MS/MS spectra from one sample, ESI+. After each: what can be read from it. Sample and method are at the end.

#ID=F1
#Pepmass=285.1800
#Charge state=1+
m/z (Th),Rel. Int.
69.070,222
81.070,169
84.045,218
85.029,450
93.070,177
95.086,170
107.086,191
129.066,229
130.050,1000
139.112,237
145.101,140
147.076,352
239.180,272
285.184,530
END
By mass alone: 147.076 C5H11N2O3+, 130.050 C5H8NO3+, 129.066 C5H9N2O2+, 107.086 C8H11+, 95.086 C7H11+, 93.070 C7H9+, 85.029 C4H5O2+, 84.045 C4H6NO+, 81.070 C6H9+, 69.070 C5H9+. Often a marker: 84.045 (glutamate or glutamine fragment); isomers are possible. No confident formula. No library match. Observed at 3.2 min.

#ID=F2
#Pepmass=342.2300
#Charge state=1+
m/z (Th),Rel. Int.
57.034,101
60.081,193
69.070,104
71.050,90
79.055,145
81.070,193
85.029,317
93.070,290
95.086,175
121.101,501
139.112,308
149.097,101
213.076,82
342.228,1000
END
By mass alone: 149.097 C10H13O+, 121.101 C9H13+, 95.086 C7H11+, 93.070 C7H9+, 85.029 C4H5O2+, 81.070 C6H9+, 79.055 C6H7+, 71.050 C4H7O+, 69.070 C5H9+, 60.081 C3H10N+, 57.034 C3H5O+. Often a marker: 85.029 (the acylcarnitine marker); isomers are possible. No confident formula. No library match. Observed at 3.2 min.

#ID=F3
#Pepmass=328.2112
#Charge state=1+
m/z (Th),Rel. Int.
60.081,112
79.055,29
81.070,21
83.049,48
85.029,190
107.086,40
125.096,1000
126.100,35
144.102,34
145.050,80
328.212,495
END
Ion formula probably C17H30NO5+. Estimated probability 0.66. Observed at 2.9 min.
Peak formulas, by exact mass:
  328.212 C17H30NO5+ (precursor)
  145.050 C6H9O4+
  125.096 C8H13O+
  107.086 C8H11+
  85.029 C4H5O2+
  83.049 C5H7O+
  60.081 C3H10N+

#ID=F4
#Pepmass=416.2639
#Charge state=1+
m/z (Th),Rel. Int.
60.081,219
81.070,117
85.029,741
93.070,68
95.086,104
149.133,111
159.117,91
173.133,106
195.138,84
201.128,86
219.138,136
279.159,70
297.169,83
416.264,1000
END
Ion C21H38NO7+, likely [M+H]+ of C21H37NO7; structure open. Class: Fatty Acyls. Estimated probability 0.98. Observed at 3.0 min.
Peak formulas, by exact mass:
  416.264 C21H38NO7+ (precursor)
  297.169 C16H25O5+
  219.138 C14H19O2+
  201.128 C14H17O+
  195.138 C12H19O2+
  173.133 C13H17+
  159.117 C12H15+
  149.133 C11H17+
  95.086 C7H11+
  93.070 C7H9+
  85.029 C4H5O2+
  81.070 C6H9+
  60.081 C3H10N+

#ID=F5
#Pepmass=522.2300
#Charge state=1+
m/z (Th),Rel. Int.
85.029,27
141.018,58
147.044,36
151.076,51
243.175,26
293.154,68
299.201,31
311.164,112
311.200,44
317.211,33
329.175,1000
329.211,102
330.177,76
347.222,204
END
Formula candidates: C21H36N3O12+, score 0.17. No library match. Observed at 3.1 min.

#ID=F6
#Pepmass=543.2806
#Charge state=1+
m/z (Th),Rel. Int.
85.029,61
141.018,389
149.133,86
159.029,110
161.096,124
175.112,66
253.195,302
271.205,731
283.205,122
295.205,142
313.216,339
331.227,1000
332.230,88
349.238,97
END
Tentatively Cortolone-3-glucuronide, CC12CC(OC3OC(C(=O)O)C(O)C(O)C3O)CCC1CCC1C2C(=O)CC2(C)C1CCC2(O)C(O)CO or a related isomer (C27H42O11, [M+H]+). Class: Steroids and steroid derivatives. Estimated probability 0.51. Observed at 3.1 min.
Chance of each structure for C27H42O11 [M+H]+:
  23% CC12CCC(OC3OC(C(=O)O)C(O)C(O)C3O)CC1CCC1C2C(=O)CC2(C)C1CCC2(O)C(O)CO
  13% Cortolone-3-glucuronide, CC12CC(OC3OC(C(=O)O)C(O)C(O)C3O)CCC1CCC1C2C(=O)CC2(C)C1CCC2(O)C(O)CO
  5% CC12CCC(O)CC1CCC1C2C(O)CC2(C)C1CCC2(O)C(=O)COC1OC(C(=O)O)C(O)C(O)C1O
  59% none of these
Peak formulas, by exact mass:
  349.238 C21H33O4+
  331.227 C21H31O3+
  313.216 C21H29O2+
  295.205 C21H27O+
  283.205 C20H27O+
  271.205 C19H27O+
  253.195 C19H25+
  175.112 C12H15O+
  161.096 C11H13O+
  159.029 C6H7O5+
  149.133 C11H17+
  141.018 C6H5O4+
  85.029 C4H5O2+

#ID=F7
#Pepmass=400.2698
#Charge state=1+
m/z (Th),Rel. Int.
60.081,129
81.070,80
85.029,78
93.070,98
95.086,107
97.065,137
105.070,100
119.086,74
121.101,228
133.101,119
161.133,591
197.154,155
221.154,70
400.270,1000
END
A weak lead: CAR 14:2;O2, C21H37NO6, [M+H]+. Estimated probability 0.59. Observed at 3.1 min.
Peak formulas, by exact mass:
  400.270 C21H38NO6+ (precursor)
  221.154 C14H21O2+
  197.154 C12H21O2+
  161.133 C12H17+
  133.101 C10H13+
  121.101 C9H13+
  119.086 C9H11+
  105.070 C8H9+
  97.065 C6H9O+
  95.086 C7H11+
  93.070 C7H9+
  85.029 C4H5O2+
  81.070 C6H9+
  60.081 C3H10N+

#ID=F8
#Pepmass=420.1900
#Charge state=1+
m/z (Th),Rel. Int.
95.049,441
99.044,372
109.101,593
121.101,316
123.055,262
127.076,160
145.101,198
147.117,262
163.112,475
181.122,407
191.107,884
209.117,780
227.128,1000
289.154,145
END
By mass alone: 163.112 C11H15O+, 147.117 C11H15+, 145.101 C11H13+, 127.076 C7H11O2+, 123.055 C6H7N2O+, 121.101 C9H13+, 109.101 C8H13+, 99.044 C5H7O2+, 95.049 C6H7O+. No confident formula. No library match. Observed at 2.9 min.

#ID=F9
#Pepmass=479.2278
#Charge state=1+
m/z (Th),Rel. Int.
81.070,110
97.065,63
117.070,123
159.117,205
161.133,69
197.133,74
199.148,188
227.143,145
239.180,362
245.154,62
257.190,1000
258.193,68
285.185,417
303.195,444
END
Ion formula probably C25H35O9+. Estimated probability 0.66. Observed at 3.0 min.
Peak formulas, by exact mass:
  303.195 C19H27O3+
  285.185 C19H25O2+
  257.190 C18H25O+
  245.154 C16H21O2+
  239.180 C18H23+
  227.143 C16H19O+
  199.148 C15H19+
  197.133 C15H17+
  161.133 C12H17+
  159.117 C12H15+
  117.070 C9H9+
  97.065 C6H9O+
  81.070 C6H9+

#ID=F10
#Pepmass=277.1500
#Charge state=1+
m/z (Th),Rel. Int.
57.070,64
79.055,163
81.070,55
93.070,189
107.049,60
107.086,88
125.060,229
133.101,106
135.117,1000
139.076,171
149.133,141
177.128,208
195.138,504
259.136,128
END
By mass alone: 57.070 C4H9+. No confident formula. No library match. Observed at 3.1 min.

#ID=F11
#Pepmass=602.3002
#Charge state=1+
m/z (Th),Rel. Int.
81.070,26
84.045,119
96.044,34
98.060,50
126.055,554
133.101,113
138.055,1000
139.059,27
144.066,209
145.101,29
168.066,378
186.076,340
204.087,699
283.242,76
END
Ion formula probably C29H48NO10S+. Estimated probability 0.61. Observed at 3.0 min.
Peak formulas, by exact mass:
  283.242 C21H31+
  204.087 C8H14NO5+
  186.076 C8H12NO4+
  168.066 C8H10NO3+
  144.066 C6H10NO3+
  138.055 C7H8NO2+
  133.101 C10H13+
  126.055 C6H8NO2+
  98.060 C5H8NO+
  84.045 C4H6NO+

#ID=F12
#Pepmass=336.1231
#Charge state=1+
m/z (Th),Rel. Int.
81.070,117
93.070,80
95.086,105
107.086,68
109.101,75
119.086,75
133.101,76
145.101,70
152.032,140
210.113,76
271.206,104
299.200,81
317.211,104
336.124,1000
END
Ion C15H23NNaO4S+, likely [M+Na]+ of C15H23NO4S; structure open. Another ion of the same compound would help confirm this. Estimated probability 0.71. Observed at 3.1 min.
Peak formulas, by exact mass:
  336.124 C15H23NNaO4S+ (precursor)
  210.113 C11H16NO3+
  152.032 C5H7NNaO3+
  145.101 C11H13+
  133.101 C10H13+
  119.086 C9H11+
  109.101 C8H13+
  107.086 C8H11+
  95.086 C7H11+
  93.070 C7H9+
  81.070 C6H9+

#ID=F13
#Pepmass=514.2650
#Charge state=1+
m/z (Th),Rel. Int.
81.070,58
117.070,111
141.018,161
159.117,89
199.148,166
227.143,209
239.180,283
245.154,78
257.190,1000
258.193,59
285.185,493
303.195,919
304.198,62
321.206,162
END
Ion C25H40NO10+, likely [M+NH4]+ of C25H36O10; structure open. Another ion of the same compound would help confirm this. Estimated probability 0.85. Observed at 3.0 min.
Peak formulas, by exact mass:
  321.206 C19H29O4+
  303.195 C19H27O3+
  285.185 C19H25O2+
  257.190 C18H25O+
  245.154 C16H21O2+
  239.180 C18H23+
  227.143 C16H19O+
  199.148 C15H19+
  159.117 C12H15+
  141.018 C6H5O4+
  117.070 C9H9+
  81.070 C6H9+

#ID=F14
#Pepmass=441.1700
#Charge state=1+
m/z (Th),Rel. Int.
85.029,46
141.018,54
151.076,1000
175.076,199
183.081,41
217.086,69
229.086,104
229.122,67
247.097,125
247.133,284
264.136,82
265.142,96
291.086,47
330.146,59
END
Formula candidates: C20H29N2O7S+, score 0.11. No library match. Observed at 3.0 min.

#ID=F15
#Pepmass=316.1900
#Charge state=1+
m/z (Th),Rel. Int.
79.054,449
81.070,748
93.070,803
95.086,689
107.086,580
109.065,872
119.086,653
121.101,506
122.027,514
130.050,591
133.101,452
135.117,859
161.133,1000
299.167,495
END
Formula candidates: C19H26NO3+, score 0.80. Under C19H26NO3+: fragments: 161.133 C12H17+, 135.117 C10H15+, 133.101 C10H13+, 130.050 C5H8NO3+, 121.101 C9H13+, 119.086 C9H11+, 109.065 C7H9O+, 107.086 C8H11+, 95.086 C7H11+, 93.070 C7H9+, 81.070 C6H9+, 79.054 C6H7+. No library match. Observed at 3.2 min.

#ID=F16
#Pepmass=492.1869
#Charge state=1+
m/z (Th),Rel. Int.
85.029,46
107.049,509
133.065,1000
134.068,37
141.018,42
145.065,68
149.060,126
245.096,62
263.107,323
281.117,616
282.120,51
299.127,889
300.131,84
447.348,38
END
Tentatively Enterolactone 3''-glucuronide, O=C1OCC(Cc2cccc(OC3OC(C(=O)O)C(O)C(O)C3O)c2)C1Cc1cccc(O)c1 or a related isomer (C24H26O10, [M+NH4]+). Class: Lignan glycosides. Estimated probability 0.52. Observed at 3.0 min.
Chance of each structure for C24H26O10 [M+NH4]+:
  26% Enterolactone 3''-glucuronide, O=C1OCC(Cc2cccc(OC3OC(C(=O)O)C(O)C(O)C3O)c2)C1Cc1cccc(O)c1
  24% Enterolactone 3'-glucuronide, O=C1OCC(Cc2cccc(O)c2)C1Cc1cccc(OC2OC(C(=O)O)C(O)C(O)C2O)c1
  50% none of these
Peak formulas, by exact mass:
  299.127 C18H19O4+
  281.117 C18H17O3+
  263.107 C18H15O2+
  245.096 C18H13O+
  149.060 C9H9O2+
  145.065 C10H9O+
  141.018 C6H5O4+
  133.065 C9H9O+
  107.049 C7H7O+
  85.029 C4H5O2+

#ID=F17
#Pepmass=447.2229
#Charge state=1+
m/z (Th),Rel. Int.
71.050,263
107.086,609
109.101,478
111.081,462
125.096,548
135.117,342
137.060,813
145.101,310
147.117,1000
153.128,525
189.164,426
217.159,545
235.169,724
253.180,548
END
Ion C21H35O10+, likely [M+H]+ of C21H34O10; structure open. Estimated probability 0.79. Observed at 3.0 min.
Peak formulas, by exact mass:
  253.180 C15H25O3+
  235.169 C15H23O2+
  217.159 C15H21O+
  189.164 C14H21+
  153.128 C10H17O+
  147.117 C11H15+
  145.101 C11H13+
  137.060 C8H9O2+
  135.117 C10H15+
  125.096 C8H13O+
  111.081 C7H11O+
  109.101 C8H13+
  107.086 C8H11+
  71.050 C4H7O+

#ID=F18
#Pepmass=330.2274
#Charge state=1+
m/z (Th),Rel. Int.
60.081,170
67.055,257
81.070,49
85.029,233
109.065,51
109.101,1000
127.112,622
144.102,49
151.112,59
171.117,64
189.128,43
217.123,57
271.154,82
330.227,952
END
Ion C17H32NO5+, likely [M+H]+ of C17H31NO5; structure open. Estimated probability 0.88. Observed at 3.1 min.
Peak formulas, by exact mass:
  330.227 C17H32NO5+ (precursor)
  271.154 C14H23O5+
  217.123 C14H17O2+
  171.117 C13H15+
  151.112 C10H15O+
  144.102 C7H14NO2+
  127.112 C8H15O+
  109.101 C8H13+
  109.065 C7H9O+
  85.029 C4H5O2+
  81.070 C6H9+
  67.055 C5H7+
  60.081 C3H10N+

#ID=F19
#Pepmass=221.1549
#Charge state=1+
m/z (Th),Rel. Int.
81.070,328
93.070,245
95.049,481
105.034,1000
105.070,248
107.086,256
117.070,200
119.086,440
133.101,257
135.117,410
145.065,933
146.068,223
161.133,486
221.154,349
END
Ion C14H21O2+, likely [M+H]+ of C14H20O2; structure open. Estimated probability 0.87. Observed at 3.1 min.
Peak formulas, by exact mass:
  221.154 C14H21O2+ (precursor)
  161.133 C12H17+
  135.117 C10H15+
  133.101 C10H13+
  119.086 C9H11+
  117.070 C9H9+
  107.086 C8H11+
  105.070 C8H9+
  105.034 C7H5O+
  95.049 C6H7O+
  93.070 C7H9+
  81.070 C6H9+

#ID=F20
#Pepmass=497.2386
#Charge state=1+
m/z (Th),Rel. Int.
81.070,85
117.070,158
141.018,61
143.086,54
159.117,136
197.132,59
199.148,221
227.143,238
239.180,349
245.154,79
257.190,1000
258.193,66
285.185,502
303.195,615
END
Ion C25H37O10+, likely [M+H]+ of C25H36O10; structure open. Estimated probability 0.87. Observed at 3.0 min.
Peak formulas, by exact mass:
  303.195 C19H27O3+
  285.185 C19H25O2+
  257.190 C18H25O+
  245.154 C16H21O2+
  239.180 C18H23+
  227.143 C16H19O+
  199.148 C15H19+
  197.132 C15H17+
  159.117 C12H15+
  143.086 C11H11+
  141.018 C6H5O4+
  117.070 C9H9+
  81.070 C6H9+

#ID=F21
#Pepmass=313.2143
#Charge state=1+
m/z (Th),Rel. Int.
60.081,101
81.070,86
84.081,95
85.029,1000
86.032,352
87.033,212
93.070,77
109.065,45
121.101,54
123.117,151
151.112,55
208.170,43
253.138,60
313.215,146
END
By mass alone: 123.117 C9H15+, 121.101 C9H13+, 93.070 C7H9+, 85.029 C4H5O2+, 84.081 C5H10N+, 81.070 C6H9+, 60.081 C3H10N+. Often a marker: 85.029 (the acylcarnitine marker); isomers are possible. No confident formula. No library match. Observed at 3.2 min.

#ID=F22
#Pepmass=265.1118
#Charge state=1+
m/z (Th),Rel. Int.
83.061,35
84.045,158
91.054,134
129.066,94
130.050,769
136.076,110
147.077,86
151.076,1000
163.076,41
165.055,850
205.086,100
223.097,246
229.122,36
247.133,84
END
Ion formula probably C11H21O5S+. Another ion of the same compound would help confirm this. Estimated probability 0.77. Observed at 3.1 min.
Peak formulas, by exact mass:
  165.055 C9H9O3+
  163.076 C10H11O2+
  151.076 C9H11O2+
  91.054 C7H7+

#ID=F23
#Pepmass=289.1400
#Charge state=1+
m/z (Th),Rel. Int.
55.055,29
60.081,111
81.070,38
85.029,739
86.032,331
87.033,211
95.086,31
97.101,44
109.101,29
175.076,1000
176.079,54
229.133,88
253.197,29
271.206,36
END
Ion formula probably C15H22NaO4+. Another ion of the same compound would help confirm this. Estimated probability 0.81. Observed at 3.0 min.
Peak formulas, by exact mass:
  175.076 C11H11O2+
  97.101 C7H13+
  85.029 C4H5O2+

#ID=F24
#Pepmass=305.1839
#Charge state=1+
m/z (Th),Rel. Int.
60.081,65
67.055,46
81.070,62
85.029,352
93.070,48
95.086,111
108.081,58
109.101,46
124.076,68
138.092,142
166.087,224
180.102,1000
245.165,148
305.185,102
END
By mass alone: 138.092 C8H12NO+, 124.076 C7H10NO+, 108.081 C7H10N+, 95.086 C7H11+, 85.029 C4H5O2+, 81.070 C6H9+, 60.081 C3H10N+. Often a marker: 85.029 (the acylcarnitine marker); isomers are possible. No confident formula. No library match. Observed at 3.0 min.

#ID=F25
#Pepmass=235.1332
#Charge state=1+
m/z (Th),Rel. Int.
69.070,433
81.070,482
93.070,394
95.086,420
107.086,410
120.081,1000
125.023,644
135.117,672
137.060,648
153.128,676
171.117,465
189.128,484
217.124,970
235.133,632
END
Losses from the precursor: H2O to 217.124, CH2O2 to 189.128, CH2O2 + H2O to 171.117. By mass alone: 171.117 C13H15+, 153.128 C10H17O+, 135.117 C10H15+, 125.023 C6H5O3+, 107.086 C8H11+, 95.086 C7H11+, 93.070 C7H9+, 81.070 C6H9+, 69.070 C5H9+. No confident formula. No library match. Observed at 3.1 min.

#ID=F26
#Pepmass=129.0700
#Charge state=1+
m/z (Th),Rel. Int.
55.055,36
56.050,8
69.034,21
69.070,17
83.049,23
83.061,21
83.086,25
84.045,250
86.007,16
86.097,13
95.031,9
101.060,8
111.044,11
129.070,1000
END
Ion formula probably C10H9+. Observed at 3.2 min.

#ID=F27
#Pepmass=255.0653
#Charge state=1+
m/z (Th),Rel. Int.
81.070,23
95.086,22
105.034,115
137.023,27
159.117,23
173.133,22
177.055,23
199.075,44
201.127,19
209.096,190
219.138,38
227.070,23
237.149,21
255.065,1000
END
Ion formula probably C15H11O4+. Observed at 3.2 min.

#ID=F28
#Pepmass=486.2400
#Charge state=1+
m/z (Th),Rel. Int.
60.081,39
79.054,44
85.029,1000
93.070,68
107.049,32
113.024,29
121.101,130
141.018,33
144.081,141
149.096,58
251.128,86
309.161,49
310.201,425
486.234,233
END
By mass alone: 149.096 C10H13O+, 144.081 C10H10N+, 121.101 C9H13+, 93.070 C7H9+, 85.029 C4H5O2+. Often a marker: 85.029 (the acylcarnitine marker); isomers are possible. No confident formula. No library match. Observed at 3.0 min.

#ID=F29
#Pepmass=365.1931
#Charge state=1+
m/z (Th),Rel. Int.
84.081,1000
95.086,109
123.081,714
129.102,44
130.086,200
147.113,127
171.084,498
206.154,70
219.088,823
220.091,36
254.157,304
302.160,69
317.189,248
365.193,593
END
Losses from the precursor: CH4S to 317.189. Formula candidates: C16H33N2O3S2+, score 0.76; C16H25N6O4+, score 0.09. The first would be C16H32N2O3S2 as [M+H]+. Under C16H33N2O3S2+: fragments: 317.189 C15H29N2O3S+, 302.160 C15H28NOS2+, 254.157 C14H24NOS+, 219.088 C10H19OS2+, 206.154 C13H20NO+, 171.084 C9H15OS+, 147.113 C6H15N2O2+, 130.086 C6H12NO2+, 129.102 C6H13N2O+, 123.081 C8H11O+, 95.086 C7H11+, 84.081 C5H10N+. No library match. Observed at 3.0 min.

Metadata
Source: Homo sapiens
Instrument: Q Exactive
Extract: methanol
Material: urine
Clinical group: healthy
Method: C18 positive ESI, Q Exactive
Project: Amerindians UrbanizationGradient
MassIVE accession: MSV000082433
